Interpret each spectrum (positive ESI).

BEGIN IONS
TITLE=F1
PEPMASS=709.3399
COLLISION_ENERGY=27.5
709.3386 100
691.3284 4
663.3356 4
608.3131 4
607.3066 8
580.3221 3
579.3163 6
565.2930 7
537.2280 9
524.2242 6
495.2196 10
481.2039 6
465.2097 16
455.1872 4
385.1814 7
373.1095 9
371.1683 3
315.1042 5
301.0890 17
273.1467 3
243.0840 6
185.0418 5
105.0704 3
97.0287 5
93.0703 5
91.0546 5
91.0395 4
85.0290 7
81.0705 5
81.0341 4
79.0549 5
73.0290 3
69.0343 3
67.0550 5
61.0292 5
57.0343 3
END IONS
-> Tentative composition C34H54NaO14+.
Fragment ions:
m/z 709.3386 C34H54NaO14+ (precursor)
m/z 691.3284 C34H52NaO13+ loss of H2O
m/z 663.3356 C33H52NaO12+ loss of CH2O2
m/z 580.3221 C29H49NaO10+•
m/z 495.2196 C23H36NaO10+
m/z 481.2039 C22H34NaO10+
m/z 465.2097 C22H34NaO9+
m/z 385.1814 C26H25O3+
m/z 373.1095 C14H22NaO10+
m/z 371.1683 C16H28NaO8+
m/z 315.1042 C12H20NaO8+
m/z 301.0890 C11H18NaO8+
m/z 273.1467 C15H22NaO3+
m/z 243.0840 C9H16NaO6+
m/z 185.0418 C6H10NaO5+
m/z 105.0704 C8H9+
m/z 97.0287 C5H5O2+
m/z 93.0703 C7H9+
m/z 91.0546 C7H7+
m/z 91.0395 C3H7O3+
m/z 85.0290 C4H5O2+
m/z 81.0705 C6H9+
m/z 81.0341 C5H5O+
m/z 79.0549 C6H7+
m/z 73.0290 C3H5O2+
m/z 69.0343 C4H5O+
m/z 67.0550 C5H7+
m/z 61.0292 C2H5O2+
m/z 57.0343 C3H5O+

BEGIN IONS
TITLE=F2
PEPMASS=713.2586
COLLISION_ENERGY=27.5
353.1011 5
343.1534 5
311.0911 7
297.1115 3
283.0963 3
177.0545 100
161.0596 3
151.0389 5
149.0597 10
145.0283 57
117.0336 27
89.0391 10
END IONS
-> [M+H]+ of C40H40O12; a weak lead is Boehmenan, COc1cc(C=CC(=O)OCCCc2cc(OC)c3c(c2)C(COC(=O)C=Cc2ccc(O)c(OC)c2)C(c2ccc(O)c(OC)c2)O3)ccc1O or something close to it.
Candidates, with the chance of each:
COc1cc(C=CC(=O)OCCCc2ccc(OC)c3c2C(COC(=O)C=Cc2ccc(O)c(OC)c2)C(c2ccc(O)c(OC)c2)O3)ccc1O as [M+H]+ (0.15)
Boehmenan, COc1cc(C=CC(=O)OCCCc2cc(OC)c3c(c2)C(COC(=O)C=Cc2ccc(O)c(OC)c2)C(c2ccc(O)c(OC)c2)O3)ccc1O as [M+H]+ (0.13)
Erythro-carolignan E, COc1cc(C=CC(=O)OCCCc2ccc(OC(COC(=O)C=Cc3ccc(O)c(OC)c3)C(O)c3ccc(O)c(OC)c3)c(OC)c2)ccc1O as [M+H-H2O]+ (0.04)
none of these (0.68)
Fragment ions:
m/z 353.1011 C20H17O6+
m/z 343.1534 C20H23O5+
m/z 311.0911 C18H15O5+
m/z 177.0545 C10H9O3+
m/z 151.0389 C8H7O3+
m/z 149.0597 C9H9O2+
m/z 145.0283 C9H5O2+
m/z 117.0336 C8H5O+
m/z 89.0391 C7H5+

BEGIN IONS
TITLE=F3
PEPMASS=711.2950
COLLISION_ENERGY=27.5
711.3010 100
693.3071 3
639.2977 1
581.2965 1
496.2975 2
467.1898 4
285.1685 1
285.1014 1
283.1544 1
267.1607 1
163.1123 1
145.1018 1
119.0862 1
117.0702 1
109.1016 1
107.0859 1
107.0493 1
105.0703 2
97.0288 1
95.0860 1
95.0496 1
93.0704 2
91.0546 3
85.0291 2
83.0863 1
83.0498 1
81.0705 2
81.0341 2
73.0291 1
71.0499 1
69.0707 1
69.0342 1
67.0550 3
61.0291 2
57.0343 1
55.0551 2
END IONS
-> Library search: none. No formula scored well. By mass alone: 163.1123 C11H15O+, 145.1018 C11H13+, 119.0862 C9H11+, 117.0702 C9H9+, 109.1016 C8H13+, 107.0859 C8H11+, 107.0493 C7H7O+, 105.0703 C8H9+, 97.0288 C5H5O2+, 95.0860 C7H11+, 95.0496 C6H7O+, 93.0704 C7H9+, 91.0546 C7H7+, 85.0291 C4H5O2+, 83.0863 C6H11+, 83.0498 C5H7O+, 81.0705 C6H9+, 81.0341 C5H5O+, 73.0291 C3H5O2+, 71.0499 C4H7O+, 69.0342 C4H5O+, 61.0291 C2H5O2+. Often a marker: 91.0546 (benzyl or tropylium); isomers are possible.

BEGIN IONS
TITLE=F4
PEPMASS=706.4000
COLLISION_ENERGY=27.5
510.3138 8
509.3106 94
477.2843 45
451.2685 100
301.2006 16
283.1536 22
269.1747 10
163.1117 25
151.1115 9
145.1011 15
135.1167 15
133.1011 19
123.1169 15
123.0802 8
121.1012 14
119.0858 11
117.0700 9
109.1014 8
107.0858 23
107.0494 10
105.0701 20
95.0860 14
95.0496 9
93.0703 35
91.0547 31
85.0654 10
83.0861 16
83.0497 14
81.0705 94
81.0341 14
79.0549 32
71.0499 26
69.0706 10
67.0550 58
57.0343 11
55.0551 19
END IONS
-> Tentatively the lipid MGDG 25:4;O4 (C34H56O14, [M+NH4]+).
Fragment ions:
m/z 509.3106 C28H45O8+ loss of C6H15NO6
m/z 451.2685 C25H39O7+
m/z 301.2006 C16H29O5+
m/z 283.1536 C15H23O5+
m/z 269.1747 C15H25O4+
m/z 163.1117 C11H15O+
m/z 151.1115 C10H15O+
m/z 145.1011 C11H13+
m/z 135.1167 C10H15+
m/z 133.1011 C10H13+
m/z 123.1169 C9H15+
m/z 123.0802 C8H11O+
m/z 121.1012 C9H13+
m/z 119.0858 C9H11+
m/z 117.0700 C9H9+
m/z 109.1014 C8H13+
m/z 107.0858 C8H11+
m/z 107.0494 C7H7O+
m/z 105.0701 C8H9+
m/z 95.0860 C7H11+
m/z 95.0496 C6H7O+
m/z 93.0703 C7H9+
m/z 91.0547 C7H7+
m/z 85.0654 C5H9O+
m/z 83.0861 C6H11+
m/z 83.0497 C5H7O+
m/z 81.0705 C6H9+
m/z 81.0341 C5H5O+
m/z 79.0549 C6H7+
m/z 71.0499 C4H7O+
m/z 69.0706 C5H9+
m/z 67.0550 C5H7+
m/z 57.0343 C3H5O+
m/z 55.0551 C4H7+

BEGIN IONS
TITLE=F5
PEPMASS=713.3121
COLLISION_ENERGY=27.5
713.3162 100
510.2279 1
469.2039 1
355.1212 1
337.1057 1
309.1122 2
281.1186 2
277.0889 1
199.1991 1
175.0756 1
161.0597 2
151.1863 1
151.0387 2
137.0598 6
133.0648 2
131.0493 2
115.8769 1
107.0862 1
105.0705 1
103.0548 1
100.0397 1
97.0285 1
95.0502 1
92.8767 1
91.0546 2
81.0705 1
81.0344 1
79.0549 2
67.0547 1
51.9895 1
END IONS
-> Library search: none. No formula scored well. By mass alone: 107.0862 C8H11+, 105.0705 C8H9+, 103.0548 C8H7+, 100.0397 C4H6NO2+, 97.0285 C5H5O2+, 91.0546 C7H7+, 81.0705 C6H9+, 79.0549 C6H7+, 67.0547 C5H7+. Often a marker: 91.0546 (benzyl or tropylium); isomers are possible.

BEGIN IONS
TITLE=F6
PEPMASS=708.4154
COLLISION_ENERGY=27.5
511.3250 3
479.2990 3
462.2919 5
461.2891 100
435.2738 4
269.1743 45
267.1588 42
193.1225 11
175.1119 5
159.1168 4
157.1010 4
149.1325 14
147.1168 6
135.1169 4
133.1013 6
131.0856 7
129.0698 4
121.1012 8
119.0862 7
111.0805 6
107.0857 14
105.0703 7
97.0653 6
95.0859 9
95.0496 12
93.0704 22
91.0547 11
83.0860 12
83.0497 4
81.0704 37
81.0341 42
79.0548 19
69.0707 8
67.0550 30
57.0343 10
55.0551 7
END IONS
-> Tentative composition C34H62NO14+.
Fragment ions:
m/z 269.1743 C15H25O4+
m/z 267.1588 C15H23O4+
m/z 193.1225 C12H17O2+
m/z 175.1119 C12H15O+
m/z 159.1168 C12H15+
m/z 157.1010 C12H13+
m/z 149.1325 C11H17+
m/z 147.1168 C11H15+
m/z 133.1013 C10H13+
m/z 131.0856 C10H11+
m/z 121.1012 C9H13+
m/z 119.0862 C9H11+
m/z 111.0805 C7H11O+
m/z 107.0857 C8H11+
m/z 105.0703 C8H9+
m/z 97.0653 C6H9O+
m/z 95.0859 C7H11+
m/z 95.0496 C6H7O+
m/z 93.0704 C7H9+
m/z 91.0547 C7H7+
m/z 83.0860 C6H11+
m/z 81.0704 C6H9+
m/z 81.0341 C5H5O+
m/z 79.0548 C6H7+
m/z 69.0707 C5H9+
m/z 67.0550 C5H7+
m/z 57.0343 C3H5O+
m/z 55.0551 C4H7+

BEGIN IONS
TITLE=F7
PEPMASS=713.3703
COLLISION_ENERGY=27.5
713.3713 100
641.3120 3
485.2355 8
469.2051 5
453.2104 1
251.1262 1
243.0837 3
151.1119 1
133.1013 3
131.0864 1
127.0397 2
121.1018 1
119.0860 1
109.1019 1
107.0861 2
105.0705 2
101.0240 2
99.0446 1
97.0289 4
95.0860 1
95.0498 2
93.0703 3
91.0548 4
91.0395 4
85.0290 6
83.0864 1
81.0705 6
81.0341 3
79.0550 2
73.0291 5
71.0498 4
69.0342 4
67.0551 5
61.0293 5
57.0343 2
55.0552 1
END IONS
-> Ion C34H58NaO14+, likely [M+Na]+ of C34H58O14; structure open.
Fragment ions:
m/z 713.3713 C34H58NaO14+ (precursor)
m/z 485.2355 C22H38NaO10+
m/z 469.2051 C21H34NaO10+
m/z 453.2104 C21H34NaO9+
m/z 251.1262 C12H20NaO4+
m/z 243.0837 C9H16NaO6+
m/z 151.1119 C10H15O+
m/z 133.1013 C10H13+
m/z 131.0864 C10H11+
m/z 127.0397 C6H7O3+
m/z 121.1018 C9H13+
m/z 119.0860 C9H11+
m/z 109.1019 C8H13+
m/z 107.0861 C8H11+
m/z 105.0705 C8H9+
m/z 101.0240 C4H5O3+
m/z 99.0446 C5H7O2+
m/z 97.0289 C5H5O2+
m/z 95.0860 C7H11+
m/z 95.0498 C6H7O+
m/z 93.0703 C7H9+
m/z 91.0548 C7H7+
m/z 91.0395 C3H7O3+
m/z 85.0290 C4H5O2+
m/z 83.0864 C6H11+
m/z 81.0705 C6H9+
m/z 81.0341 C5H5O+
m/z 79.0550 C6H7+
m/z 73.0291 C3H5O2+
m/z 71.0498 C4H7O+
m/z 69.0342 C4H5O+
m/z 67.0551 C5H7+
m/z 61.0293 C2H5O2+
m/z 57.0343 C3H5O+
m/z 55.0552 C4H7+

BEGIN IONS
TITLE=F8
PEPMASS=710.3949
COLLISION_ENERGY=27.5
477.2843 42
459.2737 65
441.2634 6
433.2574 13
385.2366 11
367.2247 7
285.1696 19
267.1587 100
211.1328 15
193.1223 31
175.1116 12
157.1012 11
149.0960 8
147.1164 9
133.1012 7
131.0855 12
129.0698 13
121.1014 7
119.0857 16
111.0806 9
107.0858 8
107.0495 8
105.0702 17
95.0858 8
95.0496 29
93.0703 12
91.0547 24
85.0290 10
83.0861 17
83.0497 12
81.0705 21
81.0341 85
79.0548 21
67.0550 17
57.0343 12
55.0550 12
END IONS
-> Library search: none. No formula scored well. By mass alone: 157.1012 C12H13+, 149.0960 C10H13O+, 147.1164 C11H15+, 133.1012 C10H13+, 131.0855 C10H11+, 129.0698 C10H9+, 121.1014 C9H13+, 119.0857 C9H11+, 111.0806 C7H11O+, 107.0858 C8H11+, 107.0495 C7H7O+, 105.0702 C8H9+, 95.0858 C7H11+, 95.0496 C6H7O+, 93.0703 C7H9+, 91.0547 C7H7+, 85.0290 C4H5O2+, 83.0861 C6H11+, 83.0497 C5H7O+, 81.0705 C6H9+, 81.0341 C5H5O+, 79.0548 C6H7+. Often a marker: 91.0547 (benzyl or tropylium); isomers are possible.

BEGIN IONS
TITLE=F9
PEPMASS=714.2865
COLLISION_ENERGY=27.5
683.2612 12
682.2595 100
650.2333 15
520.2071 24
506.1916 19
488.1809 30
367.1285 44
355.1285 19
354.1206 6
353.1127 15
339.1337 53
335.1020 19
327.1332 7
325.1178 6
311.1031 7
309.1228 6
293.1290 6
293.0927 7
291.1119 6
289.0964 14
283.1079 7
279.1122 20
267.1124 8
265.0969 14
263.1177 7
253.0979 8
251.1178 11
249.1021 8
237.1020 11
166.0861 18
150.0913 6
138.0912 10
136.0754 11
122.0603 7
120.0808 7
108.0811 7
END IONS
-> Ion C35H44N3O13+, likely [M+H]+ of C35H43N3O13; structure open.
Fragment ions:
m/z 682.2595 C34H40N3O12+ loss of CH4O
m/z 650.2333 C33H36N3O11+ loss of C2H8O2
m/z 520.2071 C28H30N3O7+ loss of C7H14O6
m/z 506.1916 C27H28N3O7+
m/z 488.1809 C27H26N3O6+
m/z 367.1285 C20H19N2O5+
m/z 355.1285 C19H19N2O5+
m/z 353.1127 C19H17N2O5+
m/z 339.1337 C19H19N2O4+
m/z 335.1020 C19H15N2O4+
m/z 327.1332 C18H19N2O4+
m/z 325.1178 C18H17N2O4+
m/z 311.1031 C17H15N2O4+
m/z 309.1228 C18H17N2O3+
m/z 293.1290 C18H17N2O2+
m/z 293.0927 C17H13N2O3+
m/z 289.0964 C18H13N2O2+
m/z 283.1079 C16H15N2O3+
m/z 279.1122 C17H15N2O2+
m/z 267.1124 C16H15N2O2+
m/z 265.0969 C16H13N2O2+
m/z 263.1177 C17H15N2O+
m/z 253.0979 C15H13N2O2+
m/z 251.1178 C16H15N2O+
m/z 249.1021 C16H13N2O+
m/z 237.1020 C15H13N2O+
m/z 166.0861 C9H12NO2+
m/z 150.0913 C9H12NO+
m/z 138.0912 C8H12NO+
m/z 136.0754 C8H10NO+
m/z 122.0603 C7H8NO+
m/z 120.0808 C8H10N+
m/z 108.0811 C7H10N+

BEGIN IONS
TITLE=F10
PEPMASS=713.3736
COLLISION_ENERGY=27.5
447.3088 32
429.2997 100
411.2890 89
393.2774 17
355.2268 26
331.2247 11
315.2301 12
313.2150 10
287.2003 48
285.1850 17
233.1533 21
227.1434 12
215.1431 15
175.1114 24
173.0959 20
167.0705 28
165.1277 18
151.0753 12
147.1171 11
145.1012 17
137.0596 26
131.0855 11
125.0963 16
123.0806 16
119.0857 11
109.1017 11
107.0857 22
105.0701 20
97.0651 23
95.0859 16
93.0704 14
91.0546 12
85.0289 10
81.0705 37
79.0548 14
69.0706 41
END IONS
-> Ion C36H57O14+, likely [M+H]+ of C36H56O14; structure open.
Candidates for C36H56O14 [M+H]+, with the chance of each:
CC(C)(CCC(O)C(C)(O)C1CCC2(O)C3=CC(=O)C4CC(O)CCC4(C)C3CCC12C)OC1OC(COC(=O)CC(=O)O)C(O)C(O)C1O (in silico) (0.07)
CC(C)(CCC(O)C(C)(O)C1CC=C2C3CC(=O)C4CC(O)C(O)CC4(C)C3CCC21C)OC1OC(COC(=O)CC(=O)O)C(O)C(O)C1O (in silico) (0.03)
none of these (0.90)
Fragment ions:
m/z 429.2997 C27H41O4+
m/z 411.2890 C27H39O3+
m/z 355.2268 C23H31O3+
m/z 287.2003 C19H27O2+
m/z 285.1850 C19H25O2+
m/z 233.1533 C15H21O2+
m/z 227.1434 C16H19O+
m/z 215.1431 C15H19O+
m/z 175.1114 C12H15O+
m/z 173.0959 C12H13O+
m/z 167.0705 C9H11O3+
m/z 165.1277 C11H17O+
m/z 151.0753 C9H11O2+
m/z 147.1171 C11H15+
m/z 145.1012 C11H13+
m/z 137.0596 C8H9O2+
m/z 131.0855 C10H11+
m/z 125.0963 C8H13O+
m/z 123.0806 C8H11O+
m/z 119.0857 C9H11+
m/z 109.1017 C8H13+
m/z 107.0857 C8H11+
m/z 105.0701 C8H9+
m/z 97.0651 C6H9O+
m/z 95.0859 C7H11+
m/z 93.0704 C7H9+
m/z 91.0546 C7H7+
m/z 85.0289 C4H5O2+
m/z 81.0705 C6H9+
m/z 79.0548 C6H7+
m/z 69.0706 C5H9+

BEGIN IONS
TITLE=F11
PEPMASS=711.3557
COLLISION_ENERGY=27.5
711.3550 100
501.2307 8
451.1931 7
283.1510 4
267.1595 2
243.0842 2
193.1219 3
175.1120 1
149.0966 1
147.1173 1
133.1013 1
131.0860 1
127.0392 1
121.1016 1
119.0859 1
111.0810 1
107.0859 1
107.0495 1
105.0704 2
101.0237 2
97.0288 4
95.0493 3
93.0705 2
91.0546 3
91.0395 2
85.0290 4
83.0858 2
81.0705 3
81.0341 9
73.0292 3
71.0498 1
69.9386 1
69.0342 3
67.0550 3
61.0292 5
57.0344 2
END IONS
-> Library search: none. Candidate ion formulas, none certain: C34H56NaO14+ (score 0.22, explains 86%). By mass alone: 149.0966 C10H13O+, 147.1173 C11H15+, 133.1013 C10H13+, 131.0860 C10H11+, 127.0392 C6H7O3+, 121.1016 C9H13+, 119.0859 C9H11+, 111.0810 C7H11O+, 107.0859 C8H11+, 107.0495 C7H7O+, 105.0704 C8H9+, 101.0237 C4H5O3+, 97.0288 C5H5O2+, 95.0493 C6H7O+, 93.0705 C7H9+, 91.0546 C7H7+, 91.0395 C3H7O3+, 85.0290 C4H5O2+, 83.0858 C6H11+, 81.0705 C6H9+, 81.0341 C5H5O+, 73.0292 C3H5O2+, 71.0498 C4H7O+, 69.0342 C4H5O+. Often a marker: 91.0546 (benzyl or tropylium); isomers are possible.

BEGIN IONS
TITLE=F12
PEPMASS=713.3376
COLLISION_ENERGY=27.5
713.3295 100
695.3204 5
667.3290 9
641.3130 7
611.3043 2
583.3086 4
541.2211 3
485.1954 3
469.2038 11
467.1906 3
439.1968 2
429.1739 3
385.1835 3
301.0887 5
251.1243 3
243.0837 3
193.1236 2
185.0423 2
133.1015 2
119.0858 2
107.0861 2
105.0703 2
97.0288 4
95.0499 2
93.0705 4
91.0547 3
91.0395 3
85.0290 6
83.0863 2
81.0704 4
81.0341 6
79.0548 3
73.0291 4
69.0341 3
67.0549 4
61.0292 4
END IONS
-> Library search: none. No formula scored well. By mass alone: 133.1015 C10H13+, 119.0858 C9H11+, 107.0861 C8H11+, 105.0703 C8H9+, 97.0288 C5H5O2+, 95.0499 C6H7O+, 93.0705 C7H9+, 91.0547 C7H7+, 91.0395 C3H7O3+, 85.0290 C4H5O2+, 81.0704 C6H9+, 81.0341 C5H5O+, 79.0548 C6H7+, 73.0291 C3H5O2+, 69.0341 C4H5O+, 67.0549 C5H7+. Often a marker: 91.0547 (benzyl or tropylium); isomers are possible.

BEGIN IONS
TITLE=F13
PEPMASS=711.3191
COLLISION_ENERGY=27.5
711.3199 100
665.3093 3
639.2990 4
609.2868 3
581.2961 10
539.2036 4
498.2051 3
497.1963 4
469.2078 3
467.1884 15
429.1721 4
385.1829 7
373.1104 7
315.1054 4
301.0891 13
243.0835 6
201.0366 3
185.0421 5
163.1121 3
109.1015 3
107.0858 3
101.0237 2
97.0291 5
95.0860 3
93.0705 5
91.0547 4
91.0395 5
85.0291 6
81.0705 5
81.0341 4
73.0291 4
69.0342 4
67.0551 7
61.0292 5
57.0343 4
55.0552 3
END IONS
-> Tentative composition C33H52NaO15+.
Candidates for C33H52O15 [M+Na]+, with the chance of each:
Nitric oxide production-IN-1, C=C(CCC1(O)OC2CC3C4C(O)C(=O)C5(O)C(O)C(O)C(O)C(O)C5(C)C4CCC3(C)C2C1C)COC1OC(CO)C(O)C(O)C1O (0.14)
CC1COC2(CC1OC1OC(CO)C(O)C(O)C1O)OC1CC3C4C(O)C(=O)C5(O)C(O)C(O)C(O)C(O)C5(C)C4CCC3(C)C1C2C (0.05)
none of these (0.81)
Fragment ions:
m/z 711.3199 C33H52NaO15+ (precursor)
m/z 639.2990 C30H48NaO13+ loss of C3H4O2
m/z 609.2868 C29H46NaO12+ loss of C4H6O3
m/z 469.2078 C23H33O10+
m/z 467.1884 C21H32NaO10+
m/z 429.1721 C18H30NaO10+
m/z 385.1829 C17H30NaO8+
m/z 373.1104 C14H22NaO10+
m/z 315.1054 C12H20NaO8+
m/z 301.0891 C11H18NaO8+
m/z 243.0835 C9H16NaO6+
m/z 201.0366 C6H10NaO6+
m/z 185.0421 C6H10NaO5+
m/z 163.1121 C11H15O+
m/z 109.1015 C8H13+
m/z 107.0858 C8H11+
m/z 101.0237 C4H5O3+
m/z 97.0291 C5H5O2+
m/z 95.0860 C7H11+
m/z 93.0705 C7H9+
m/z 91.0547 C7H7+
m/z 91.0395 C3H7O3+
m/z 85.0291 C4H5O2+
m/z 81.0705 C6H9+
m/z 81.0341 C5H5O+
m/z 73.0291 C3H5O2+
m/z 69.0342 C4H5O+
m/z 67.0551 C5H7+
m/z 61.0292 C2H5O2+
m/z 57.0343 C3H5O+
m/z 55.0552 C4H7+

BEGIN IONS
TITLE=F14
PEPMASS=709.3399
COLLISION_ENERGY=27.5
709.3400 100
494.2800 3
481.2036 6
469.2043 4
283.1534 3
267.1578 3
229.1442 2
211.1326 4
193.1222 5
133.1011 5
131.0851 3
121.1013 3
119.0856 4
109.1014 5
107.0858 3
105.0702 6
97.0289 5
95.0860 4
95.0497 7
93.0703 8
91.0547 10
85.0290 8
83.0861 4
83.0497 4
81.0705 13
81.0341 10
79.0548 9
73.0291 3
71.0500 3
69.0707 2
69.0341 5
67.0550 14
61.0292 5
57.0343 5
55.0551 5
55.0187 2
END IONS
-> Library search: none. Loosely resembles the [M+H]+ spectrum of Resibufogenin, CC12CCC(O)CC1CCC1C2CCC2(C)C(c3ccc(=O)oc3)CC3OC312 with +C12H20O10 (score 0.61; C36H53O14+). Candidate ion formulas, none certain: C34H54NaO14+ (score 0.23, explains 87%). By mass alone: 133.1011 C10H13+, 131.0851 C10H11+, 121.1013 C9H13+, 119.0856 C9H11+, 109.1014 C8H13+, 107.0858 C8H11+, 105.0702 C8H9+, 97.0289 C5H5O2+, 95.0860 C7H11+, 95.0497 C6H7O+, 93.0703 C7H9+, 91.0547 C7H7+, 85.0290 C4H5O2+, 83.0861 C6H11+, 83.0497 C5H7O+, 81.0705 C6H9+, 81.0341 C5H5O+, 79.0548 C6H7+, 73.0291 C3H5O2+, 69.0341 C4H5O+, 67.0550 C5H7+. Often a marker: 91.0547 (benzyl or tropylium); isomers are possible.

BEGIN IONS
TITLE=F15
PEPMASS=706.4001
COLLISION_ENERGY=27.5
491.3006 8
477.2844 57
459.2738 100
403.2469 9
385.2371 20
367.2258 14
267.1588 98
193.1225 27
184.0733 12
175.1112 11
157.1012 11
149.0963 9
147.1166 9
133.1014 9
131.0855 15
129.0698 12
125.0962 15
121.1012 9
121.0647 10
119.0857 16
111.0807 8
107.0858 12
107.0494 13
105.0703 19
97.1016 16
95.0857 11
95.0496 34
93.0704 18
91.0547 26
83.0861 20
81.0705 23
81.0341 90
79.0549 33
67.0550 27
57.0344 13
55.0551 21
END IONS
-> Ion C34H60NO14+, likely [M+NH4]+ of C34H56O14; structure open.
Fragment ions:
m/z 385.2371 C24H33O4+
m/z 367.2258 C24H31O3+
m/z 267.1588 C15H23O4+
m/z 193.1225 C12H17O2+
m/z 184.0733 C9H12O4+•
m/z 175.1112 C12H15O+
m/z 157.1012 C12H13+
m/z 149.0963 C10H13O+
m/z 147.1166 C11H15+
m/z 133.1014 C10H13+
m/z 131.0855 C10H11+
m/z 129.0698 C10H9+
m/z 125.0962 C8H13O+
m/z 121.1012 C9H13+
m/z 121.0647 C8H9O+
m/z 119.0857 C9H11+
m/z 111.0807 C7H11O+
m/z 107.0858 C8H11+
m/z 107.0494 C7H7O+
m/z 105.0703 C8H9+
m/z 97.1016 C7H13+
m/z 95.0857 C7H11+
m/z 95.0496 C6H7O+
m/z 93.0704 C7H9+
m/z 91.0547 C7H7+
m/z 83.0861 C6H11+
m/z 81.0705 C6H9+
m/z 81.0341 C5H5O+
m/z 79.0549 C6H7+
m/z 67.0550 C5H7+
m/z 57.0344 C3H5O+
m/z 55.0551 C4H7+

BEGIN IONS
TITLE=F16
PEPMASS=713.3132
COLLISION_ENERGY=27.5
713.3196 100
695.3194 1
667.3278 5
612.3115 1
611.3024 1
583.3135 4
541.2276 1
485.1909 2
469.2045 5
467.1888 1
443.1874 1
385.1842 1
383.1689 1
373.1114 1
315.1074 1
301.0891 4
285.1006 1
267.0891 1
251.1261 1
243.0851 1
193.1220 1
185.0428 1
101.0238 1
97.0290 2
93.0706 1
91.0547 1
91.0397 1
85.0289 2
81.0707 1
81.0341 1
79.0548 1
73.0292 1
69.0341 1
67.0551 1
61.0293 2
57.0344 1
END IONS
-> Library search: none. No formula scored well. By mass alone: 101.0238 C4H5O3+, 97.0290 C5H5O2+, 93.0706 C7H9+, 91.0547 C7H7+, 91.0397 C3H7O3+, 85.0289 C4H5O2+, 81.0341 C5H5O+, 79.0548 C6H7+, 73.0292 C3H5O2+, 69.0341 C4H5O+. Often a marker: 91.0547 (benzyl or tropylium); isomers are possible.

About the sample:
Organism listed for the study: Stachyurus yunnanensis
Instrument: Q Exactive
Title: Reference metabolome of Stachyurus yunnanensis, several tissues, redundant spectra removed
